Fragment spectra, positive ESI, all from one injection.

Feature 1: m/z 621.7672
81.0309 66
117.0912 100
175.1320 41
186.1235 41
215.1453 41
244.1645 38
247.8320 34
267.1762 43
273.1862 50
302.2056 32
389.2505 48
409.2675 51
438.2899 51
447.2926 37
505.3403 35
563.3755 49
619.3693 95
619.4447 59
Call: No annotation. tR 9.6 min.

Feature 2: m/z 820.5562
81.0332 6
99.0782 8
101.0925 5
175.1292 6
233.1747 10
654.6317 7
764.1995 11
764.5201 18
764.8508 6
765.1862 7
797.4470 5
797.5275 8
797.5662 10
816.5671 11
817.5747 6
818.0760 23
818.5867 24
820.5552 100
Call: Small ions: 81.0332 C5H5O+. tR 9.6 min.

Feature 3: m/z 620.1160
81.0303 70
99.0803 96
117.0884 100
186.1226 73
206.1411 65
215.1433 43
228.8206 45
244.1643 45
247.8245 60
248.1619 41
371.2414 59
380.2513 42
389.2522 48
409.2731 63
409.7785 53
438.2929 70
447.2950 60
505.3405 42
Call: Small ions: 99.0803 C6H11O+. tR 9.6 min.

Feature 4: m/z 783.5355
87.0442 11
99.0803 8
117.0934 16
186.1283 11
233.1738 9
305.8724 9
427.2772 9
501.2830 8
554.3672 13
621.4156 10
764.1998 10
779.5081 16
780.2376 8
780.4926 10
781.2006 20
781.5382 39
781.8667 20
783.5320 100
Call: Small ions: 99.0803 C6H11O+, 87.0442 C4H7O2+. tR 9.6 min.

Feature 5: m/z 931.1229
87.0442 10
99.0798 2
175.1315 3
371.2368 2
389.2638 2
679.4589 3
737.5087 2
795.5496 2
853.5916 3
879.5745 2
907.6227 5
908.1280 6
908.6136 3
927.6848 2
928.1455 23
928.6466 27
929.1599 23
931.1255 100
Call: Small ions: 99.0798 C6H11O+, 87.0442 C4H7O2+. tR 9.7 min.

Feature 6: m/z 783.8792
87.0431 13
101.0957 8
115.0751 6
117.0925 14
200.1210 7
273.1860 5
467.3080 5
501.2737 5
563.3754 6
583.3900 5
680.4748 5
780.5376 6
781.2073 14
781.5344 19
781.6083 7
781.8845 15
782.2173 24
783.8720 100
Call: Small ions: 115.0751 C6H11O2+, 101.0957 C6H13O+, 87.0431 C4H7O2+. tR 9.7 min.

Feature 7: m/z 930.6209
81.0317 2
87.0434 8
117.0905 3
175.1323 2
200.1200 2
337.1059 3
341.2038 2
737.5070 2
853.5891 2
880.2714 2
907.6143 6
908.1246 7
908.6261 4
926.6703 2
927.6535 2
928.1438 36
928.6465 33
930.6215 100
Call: Small ions: 117.0905 C6H13O2+, 87.0434 C4H7O2+. tR 9.7 min.

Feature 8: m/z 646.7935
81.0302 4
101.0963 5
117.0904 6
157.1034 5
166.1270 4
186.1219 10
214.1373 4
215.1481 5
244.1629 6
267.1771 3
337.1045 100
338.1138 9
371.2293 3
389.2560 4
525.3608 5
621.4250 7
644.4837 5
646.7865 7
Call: Small ions: 117.0904 C6H13O2+, 101.0963 C6H13O+. tR 9.7 min.

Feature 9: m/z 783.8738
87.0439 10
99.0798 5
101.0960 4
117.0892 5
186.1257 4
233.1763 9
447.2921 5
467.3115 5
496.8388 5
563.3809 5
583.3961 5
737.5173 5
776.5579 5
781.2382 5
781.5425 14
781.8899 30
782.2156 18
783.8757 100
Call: Small ions: 101.0960 C6H13O+, 99.0798 C6H11O+, 87.0439 C4H7O2+. tR 9.7 min.

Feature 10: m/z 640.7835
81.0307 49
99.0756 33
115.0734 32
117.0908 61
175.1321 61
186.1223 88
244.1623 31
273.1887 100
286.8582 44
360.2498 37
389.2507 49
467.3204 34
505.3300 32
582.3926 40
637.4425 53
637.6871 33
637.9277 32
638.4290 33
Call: Small ions: 117.0908 C6H13O2+. tR 9.7 min.

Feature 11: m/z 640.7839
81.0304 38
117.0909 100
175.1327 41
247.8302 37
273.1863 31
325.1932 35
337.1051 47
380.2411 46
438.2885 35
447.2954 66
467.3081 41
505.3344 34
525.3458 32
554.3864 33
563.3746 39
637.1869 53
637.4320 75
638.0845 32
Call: Small ions: 117.0909 C6H13O2+. tR 9.7 min.

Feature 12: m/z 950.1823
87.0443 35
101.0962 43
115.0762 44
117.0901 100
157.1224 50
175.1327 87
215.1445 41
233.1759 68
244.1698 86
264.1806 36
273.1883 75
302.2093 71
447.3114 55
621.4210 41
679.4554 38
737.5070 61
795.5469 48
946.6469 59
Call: Small ions: 157.1224 C9H17O2+, 101.0962 C6H13O+, 87.0443 C4H7O2+. tR 9.8 min.

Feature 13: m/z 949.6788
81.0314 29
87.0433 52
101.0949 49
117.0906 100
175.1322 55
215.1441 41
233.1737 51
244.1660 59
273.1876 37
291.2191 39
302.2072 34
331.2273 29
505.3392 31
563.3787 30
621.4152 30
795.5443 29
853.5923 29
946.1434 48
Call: Small ions: 117.0906 C6H13O2+, 87.0433 C4H7O2+. tR 9.8 min.

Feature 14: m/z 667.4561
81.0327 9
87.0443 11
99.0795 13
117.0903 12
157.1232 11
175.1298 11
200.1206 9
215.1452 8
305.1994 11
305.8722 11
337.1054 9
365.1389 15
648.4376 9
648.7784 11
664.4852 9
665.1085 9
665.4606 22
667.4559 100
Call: Tentative composition C41H63O7+. tR 9.9 min.

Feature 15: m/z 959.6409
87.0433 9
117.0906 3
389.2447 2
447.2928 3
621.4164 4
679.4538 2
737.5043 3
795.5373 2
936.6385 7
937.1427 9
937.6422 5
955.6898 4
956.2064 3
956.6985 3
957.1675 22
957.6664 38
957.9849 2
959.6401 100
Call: Small ions: 117.0906 C6H13O2+, 87.0433 C4H7O2+. tR 9.9 min.

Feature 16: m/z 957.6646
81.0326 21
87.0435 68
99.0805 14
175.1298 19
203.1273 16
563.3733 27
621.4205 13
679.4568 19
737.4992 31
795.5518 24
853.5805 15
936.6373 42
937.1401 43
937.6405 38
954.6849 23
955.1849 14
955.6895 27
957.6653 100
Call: Small ions: 99.0805 C6H11O+, 87.0435 C4H7O2+. tR 9.9 min.

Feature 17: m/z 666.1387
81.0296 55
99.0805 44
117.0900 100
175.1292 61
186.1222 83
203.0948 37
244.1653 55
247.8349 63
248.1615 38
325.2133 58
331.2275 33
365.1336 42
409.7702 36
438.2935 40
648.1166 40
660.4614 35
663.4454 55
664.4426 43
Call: Likely inorganic or metal-containing ion. A better scan would help confirm this. tR 9.9 min.

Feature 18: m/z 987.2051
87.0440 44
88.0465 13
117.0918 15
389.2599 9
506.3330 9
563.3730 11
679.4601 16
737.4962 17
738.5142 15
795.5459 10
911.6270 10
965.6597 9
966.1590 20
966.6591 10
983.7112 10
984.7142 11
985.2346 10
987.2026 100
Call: Small ions: 87.0440 C4H7O2+. tR 10.0 min.

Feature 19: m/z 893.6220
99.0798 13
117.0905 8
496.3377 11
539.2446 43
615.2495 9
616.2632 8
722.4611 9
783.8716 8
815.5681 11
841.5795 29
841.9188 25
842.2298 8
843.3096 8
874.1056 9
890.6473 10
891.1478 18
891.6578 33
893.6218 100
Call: Small ions: 117.0905 C6H13O2+, 99.0798 C6H11O+. tR 10.1 min.

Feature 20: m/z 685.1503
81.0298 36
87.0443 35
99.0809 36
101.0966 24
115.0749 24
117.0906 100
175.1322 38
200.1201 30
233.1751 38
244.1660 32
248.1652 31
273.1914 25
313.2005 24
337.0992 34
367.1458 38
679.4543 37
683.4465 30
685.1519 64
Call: Small ions: 117.0906 C6H13O2+, 115.0749 C6H11O2+, 87.0443 C4H7O2+. tR 10.2 min.

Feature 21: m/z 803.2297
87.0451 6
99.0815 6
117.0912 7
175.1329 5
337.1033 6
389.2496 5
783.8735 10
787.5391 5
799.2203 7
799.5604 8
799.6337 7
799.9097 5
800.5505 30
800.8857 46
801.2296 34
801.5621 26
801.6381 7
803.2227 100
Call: Small ions: 117.0912 C6H13O2+. tR 10.2 min.

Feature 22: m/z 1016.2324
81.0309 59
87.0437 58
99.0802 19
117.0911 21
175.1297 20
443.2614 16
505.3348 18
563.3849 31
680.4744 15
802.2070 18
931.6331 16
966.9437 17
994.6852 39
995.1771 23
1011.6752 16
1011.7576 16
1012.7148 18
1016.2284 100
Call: Small ions: 117.0911 C6H13O2+, 99.0802 C6H11O+, 87.0437 C4H7O2+. tR 10.2 min.

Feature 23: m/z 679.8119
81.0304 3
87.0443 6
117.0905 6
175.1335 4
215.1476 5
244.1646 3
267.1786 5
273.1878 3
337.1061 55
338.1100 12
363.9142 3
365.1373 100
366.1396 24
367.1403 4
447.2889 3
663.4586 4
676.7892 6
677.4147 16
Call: Small ions: 117.0905 C6H13O2+, 87.0443 C4H7O2+. tR 10.2 min.

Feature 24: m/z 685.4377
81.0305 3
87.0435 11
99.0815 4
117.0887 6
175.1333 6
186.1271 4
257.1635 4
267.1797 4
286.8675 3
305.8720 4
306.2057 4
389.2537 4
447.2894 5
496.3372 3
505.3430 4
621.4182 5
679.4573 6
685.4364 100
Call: Tentative composition C42H63NaO4P+. Another ion of the same compound would help confirm this. tR 10.2 min.

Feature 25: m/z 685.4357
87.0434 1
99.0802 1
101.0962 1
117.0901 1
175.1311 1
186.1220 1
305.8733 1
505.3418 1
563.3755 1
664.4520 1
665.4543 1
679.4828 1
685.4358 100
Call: Tentative composition C42H63NaO4P+. Another ion of the same compound would help confirm this. tR 10.3 min.

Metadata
Organism or sample type: Homo sapiens
MS platform: maXis
Material: feces
Title: Danone fermentation study
Keywords: fecal, fermentation, fermented foods
